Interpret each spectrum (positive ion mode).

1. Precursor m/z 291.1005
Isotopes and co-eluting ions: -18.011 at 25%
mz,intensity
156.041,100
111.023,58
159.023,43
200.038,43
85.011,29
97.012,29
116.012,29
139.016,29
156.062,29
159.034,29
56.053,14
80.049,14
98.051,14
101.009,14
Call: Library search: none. No confident formula. Precursor loses C3H9NO2 to 200.038. By mass alone: 80.049 C5H6N+. Elutes at 207 s.

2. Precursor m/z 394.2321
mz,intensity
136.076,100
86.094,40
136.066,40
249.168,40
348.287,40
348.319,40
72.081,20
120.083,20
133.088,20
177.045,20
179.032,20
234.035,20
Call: Tentative composition C20H32N3O5+. The call may need more than this one scan. The spectrum may be mixed. Elutes at 207 s.
Peaks:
72.081 = C4H10N+
136.076 = C8H10NO+
Ranked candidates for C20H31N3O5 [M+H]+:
Leu-Val-Tyr, CC(C)CC(N)C(=O)NC(C(=O)NC(Cc1ccc(O)cc1)C(=O)O)C(C)C, p=26%
Ile-Val-Tyr, CCC(C)C(N)C(=O)NC(C(=O)NC(Cc1ccc(O)cc1)C(=O)O)C(C)C, p=8%
not listed, p=66%

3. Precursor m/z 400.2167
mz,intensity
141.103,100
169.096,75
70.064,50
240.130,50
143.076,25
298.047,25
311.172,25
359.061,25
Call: Likely formula C17H29N5O6 ([M+H]+, ion C17H30N5O6+). Likely class: Polypeptides. Elutes at 207 s.
Peaks:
141.103 = C7H13N2O+
169.096 = C8H13N2O2+
240.130 = C6H18N5O5+ loss of C11H12O
311.172 = C14H23N4O4+ loss of C3H7NO2
Ranked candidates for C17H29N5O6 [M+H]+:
CC(N)C(=O)N1CCCC1C(=O)NC(C)C(=O)NC(C)C(=O)NC(C)C(=O)O (in silico), p=13%
CC(NC(=O)C(C)NC(=O)C(C)NC(=O)C(C)NC(=O)C1CCCN1)C(=O)O, p=6%
not listed, p=81%

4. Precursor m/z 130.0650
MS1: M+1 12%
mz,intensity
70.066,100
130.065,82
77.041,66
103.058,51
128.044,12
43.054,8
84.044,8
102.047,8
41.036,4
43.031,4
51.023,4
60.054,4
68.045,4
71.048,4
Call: Composition C9H8N+; not identified further. This scan alone may not settle the call. Elutes at 208 s.

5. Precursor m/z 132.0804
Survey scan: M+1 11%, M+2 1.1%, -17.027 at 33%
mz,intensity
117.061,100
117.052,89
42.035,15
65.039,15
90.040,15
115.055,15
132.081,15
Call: Tentative composition C9H10N+. Much of the strong signal is not assigned to this ion. Elutes at 208 s.

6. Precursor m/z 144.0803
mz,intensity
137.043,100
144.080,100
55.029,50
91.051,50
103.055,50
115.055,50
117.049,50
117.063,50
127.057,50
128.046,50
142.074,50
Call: Tentative composition C10H10N+. Elutes at 208 s.

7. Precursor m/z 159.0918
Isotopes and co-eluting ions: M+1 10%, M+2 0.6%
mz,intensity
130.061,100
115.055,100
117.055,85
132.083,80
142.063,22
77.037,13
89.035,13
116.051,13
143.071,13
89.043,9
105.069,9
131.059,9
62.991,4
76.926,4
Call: Composition C10H11N2+; not identified further. This scan alone may not settle the call. Much of the strong signal is not assigned to this ion. Elutes at 208 s.

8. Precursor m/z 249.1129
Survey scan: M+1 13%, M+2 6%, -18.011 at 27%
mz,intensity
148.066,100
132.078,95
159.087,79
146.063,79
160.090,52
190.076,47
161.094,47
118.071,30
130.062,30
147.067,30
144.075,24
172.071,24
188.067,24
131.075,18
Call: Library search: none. No confident formula. Elutes at 208 s.

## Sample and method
Species: Homo sapiens
MS platform: ABI Sciex 6600 TripleTOF
Study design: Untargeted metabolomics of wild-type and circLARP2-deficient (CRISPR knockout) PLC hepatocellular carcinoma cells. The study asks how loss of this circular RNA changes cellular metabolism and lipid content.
Genotype: wild type
Strain: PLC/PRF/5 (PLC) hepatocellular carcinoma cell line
Material: Cultured cells
Sample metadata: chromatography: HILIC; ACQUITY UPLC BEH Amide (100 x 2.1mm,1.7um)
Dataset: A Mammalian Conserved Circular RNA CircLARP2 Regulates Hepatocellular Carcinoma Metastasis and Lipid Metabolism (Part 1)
